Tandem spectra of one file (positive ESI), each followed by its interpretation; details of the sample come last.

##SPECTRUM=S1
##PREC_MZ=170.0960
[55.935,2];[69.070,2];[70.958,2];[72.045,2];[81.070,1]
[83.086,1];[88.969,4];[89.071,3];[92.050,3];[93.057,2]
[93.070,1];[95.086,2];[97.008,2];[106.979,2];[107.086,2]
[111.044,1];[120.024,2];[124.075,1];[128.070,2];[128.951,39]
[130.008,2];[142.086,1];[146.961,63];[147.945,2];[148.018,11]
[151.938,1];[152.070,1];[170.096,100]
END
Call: Ion formula probably C12H12N+. Some main peaks are unassigned, so the spectrum may be mixed. tR 0.7 min.

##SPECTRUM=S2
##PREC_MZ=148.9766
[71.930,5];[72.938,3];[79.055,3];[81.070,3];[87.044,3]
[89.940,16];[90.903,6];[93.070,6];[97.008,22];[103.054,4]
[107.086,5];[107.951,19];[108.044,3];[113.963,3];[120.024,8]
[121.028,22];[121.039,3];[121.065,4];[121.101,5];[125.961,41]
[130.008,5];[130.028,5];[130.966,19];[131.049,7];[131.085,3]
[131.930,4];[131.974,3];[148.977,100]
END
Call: Probably not a sample metabolite as such: iron adduct ion, FeC2H7NO3+. tR 0.7 min.

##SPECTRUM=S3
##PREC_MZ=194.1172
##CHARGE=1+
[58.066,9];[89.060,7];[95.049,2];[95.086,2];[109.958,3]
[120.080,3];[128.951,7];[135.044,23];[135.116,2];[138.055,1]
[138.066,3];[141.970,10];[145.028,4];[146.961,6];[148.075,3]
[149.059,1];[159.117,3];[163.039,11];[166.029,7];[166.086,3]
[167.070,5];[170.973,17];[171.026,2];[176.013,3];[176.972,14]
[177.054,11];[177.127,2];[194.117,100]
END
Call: Ion C11H16NO2+, likely [M+H]+ of C11H15NO2; structure open. tR 0.7 min.

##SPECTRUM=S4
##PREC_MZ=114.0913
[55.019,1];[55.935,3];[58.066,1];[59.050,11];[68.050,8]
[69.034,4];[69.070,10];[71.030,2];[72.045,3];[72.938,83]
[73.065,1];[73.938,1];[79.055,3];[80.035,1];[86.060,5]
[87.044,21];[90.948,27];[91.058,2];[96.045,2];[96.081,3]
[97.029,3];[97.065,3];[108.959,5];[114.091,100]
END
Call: Ion C6H12NO+, likely [M+H]+ of C6H11NO; structure open. tR 0.7 min.

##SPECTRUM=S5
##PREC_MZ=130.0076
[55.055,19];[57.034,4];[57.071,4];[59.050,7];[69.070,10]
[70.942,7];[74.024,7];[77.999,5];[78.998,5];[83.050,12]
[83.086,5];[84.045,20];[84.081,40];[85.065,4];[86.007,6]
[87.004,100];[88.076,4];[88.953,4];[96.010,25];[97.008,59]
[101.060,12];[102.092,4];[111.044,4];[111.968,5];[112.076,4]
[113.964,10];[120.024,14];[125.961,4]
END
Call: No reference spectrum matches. Formula: undetermined. tR 0.7 min.

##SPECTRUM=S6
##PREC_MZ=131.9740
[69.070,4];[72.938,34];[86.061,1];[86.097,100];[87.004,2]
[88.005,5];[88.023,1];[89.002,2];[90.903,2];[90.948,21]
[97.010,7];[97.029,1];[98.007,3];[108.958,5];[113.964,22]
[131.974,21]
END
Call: Probably not a sample metabolite as such: iron adduct ion, FeC2H6NO2+. tR 0.7 min.

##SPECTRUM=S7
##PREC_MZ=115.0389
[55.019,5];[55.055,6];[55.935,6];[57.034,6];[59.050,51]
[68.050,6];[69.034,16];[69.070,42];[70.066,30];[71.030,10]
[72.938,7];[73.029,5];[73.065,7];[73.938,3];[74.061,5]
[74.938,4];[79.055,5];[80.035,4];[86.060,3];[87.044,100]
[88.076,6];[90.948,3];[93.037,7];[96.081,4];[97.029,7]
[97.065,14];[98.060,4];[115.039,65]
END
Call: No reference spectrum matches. Formula: undetermined. Precursor loses CO to 87.044, CH2O2 to 69.034. Small ions: 97.029 C5H5O2+, 87.044 C4H7O2+. tR 0.7 min.

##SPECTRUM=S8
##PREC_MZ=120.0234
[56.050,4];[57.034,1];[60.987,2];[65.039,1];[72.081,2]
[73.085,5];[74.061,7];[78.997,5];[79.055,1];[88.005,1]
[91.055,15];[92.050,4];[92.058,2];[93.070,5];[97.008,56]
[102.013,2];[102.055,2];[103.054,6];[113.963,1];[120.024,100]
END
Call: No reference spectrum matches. Formula: undetermined. tR 0.7 min.

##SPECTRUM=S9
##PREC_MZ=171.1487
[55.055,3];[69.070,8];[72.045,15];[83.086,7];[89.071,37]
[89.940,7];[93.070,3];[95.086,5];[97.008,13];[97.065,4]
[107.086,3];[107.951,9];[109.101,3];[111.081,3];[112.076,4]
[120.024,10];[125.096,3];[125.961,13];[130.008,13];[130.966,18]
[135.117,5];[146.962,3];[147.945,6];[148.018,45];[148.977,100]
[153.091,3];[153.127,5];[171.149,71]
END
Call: Ion formula probably C9H19N2O+. Some main peaks are unassigned, so the spectrum may be mixed. tR 0.7 min.

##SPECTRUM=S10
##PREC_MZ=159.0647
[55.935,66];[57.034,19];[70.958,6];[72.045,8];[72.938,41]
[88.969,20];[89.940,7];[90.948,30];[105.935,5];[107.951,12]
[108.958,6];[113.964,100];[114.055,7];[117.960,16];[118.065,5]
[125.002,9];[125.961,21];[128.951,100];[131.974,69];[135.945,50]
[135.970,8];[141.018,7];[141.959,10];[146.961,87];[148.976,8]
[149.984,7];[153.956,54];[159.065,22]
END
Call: The ion is C7H11O4+. Possibly formed in the source. Some main peaks are unassigned, so the spectrum may be mixed. tR 0.7 min.

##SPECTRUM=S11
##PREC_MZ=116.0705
[55.055,2];[56.966,3];[57.034,3];[57.935,1];[59.050,4]
[60.045,2];[60.053,2];[69.034,2];[69.070,5];[70.066,100] C4H8N+ (loss of CH2O2)
[71.050,5] C4H7O+ (loss of CH3NO);[72.045,4] C3H6NO+ (loss of C2H4O);[72.081,2];[72.938,2];[74.024,4]
[74.061,4] C3H8NO+ (loss of C2H2O);[74.938,7];[75.027,4];[87.044,3];[88.048,4]
[88.076,17] C4H10NO+ (loss of CO);[92.948,6];[93.037,23];[97.065,1];[98.060,6] C5H8NO+ (loss of H2O)
[99.044,2];[110.959,2];[116.071,51] C5H10NO2+ precursor
END
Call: [M+H]+ of C5H9NO2; a weak lead is Proline, O=C(O)C1CCCN1 or something close to it. tR 0.7 min.
Candidates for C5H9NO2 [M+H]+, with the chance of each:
  Proline, O=C(O)C1CCCN1: 0.34
  none of these: 0.66

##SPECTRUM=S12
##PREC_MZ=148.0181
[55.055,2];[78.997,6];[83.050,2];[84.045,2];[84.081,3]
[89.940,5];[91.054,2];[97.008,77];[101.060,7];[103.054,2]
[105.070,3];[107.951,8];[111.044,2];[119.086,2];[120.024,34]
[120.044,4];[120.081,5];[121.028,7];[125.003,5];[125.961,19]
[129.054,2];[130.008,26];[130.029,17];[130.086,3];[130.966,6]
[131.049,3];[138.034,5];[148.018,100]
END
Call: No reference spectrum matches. Formula: undetermined. Precursor loses H2O to 130.008, CO to 120.024. tR 0.7 min.

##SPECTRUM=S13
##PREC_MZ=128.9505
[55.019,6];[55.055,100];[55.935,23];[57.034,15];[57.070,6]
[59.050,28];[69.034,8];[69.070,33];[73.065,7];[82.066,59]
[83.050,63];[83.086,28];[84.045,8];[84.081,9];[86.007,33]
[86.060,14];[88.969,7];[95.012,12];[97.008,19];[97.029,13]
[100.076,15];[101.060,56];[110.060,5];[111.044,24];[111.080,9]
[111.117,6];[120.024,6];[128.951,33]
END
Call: Ion formula probably C2H3Cl2O2+. This spectrum alone may not be enough to confirm it. Some main peaks are unassigned, so the spectrum may be mixed. tR 0.7 min.

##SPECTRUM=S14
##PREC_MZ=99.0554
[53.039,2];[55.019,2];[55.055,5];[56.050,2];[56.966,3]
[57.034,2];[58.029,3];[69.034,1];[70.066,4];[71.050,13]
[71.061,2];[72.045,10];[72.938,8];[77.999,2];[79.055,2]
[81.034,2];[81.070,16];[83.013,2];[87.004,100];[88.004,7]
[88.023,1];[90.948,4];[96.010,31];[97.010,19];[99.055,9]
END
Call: Ion formula probably C4H7N2O+. This spectrum alone may not be enough to confirm it. Some main peaks are unassigned, so the spectrum may be mixed. tR 0.7 min.

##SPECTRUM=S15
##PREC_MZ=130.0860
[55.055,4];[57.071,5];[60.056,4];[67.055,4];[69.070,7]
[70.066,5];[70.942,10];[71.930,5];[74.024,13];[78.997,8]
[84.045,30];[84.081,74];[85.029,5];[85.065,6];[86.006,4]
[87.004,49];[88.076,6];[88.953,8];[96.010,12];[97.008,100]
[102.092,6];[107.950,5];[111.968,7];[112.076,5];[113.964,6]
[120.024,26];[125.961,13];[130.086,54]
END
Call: The ion is C6H12NO2+. tR 0.7 min.

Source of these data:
Species: Mus musculus
Treatment: high-fat diet
Dataset: The effect of Hyperoside in High-fat Fed mus on Metabolism
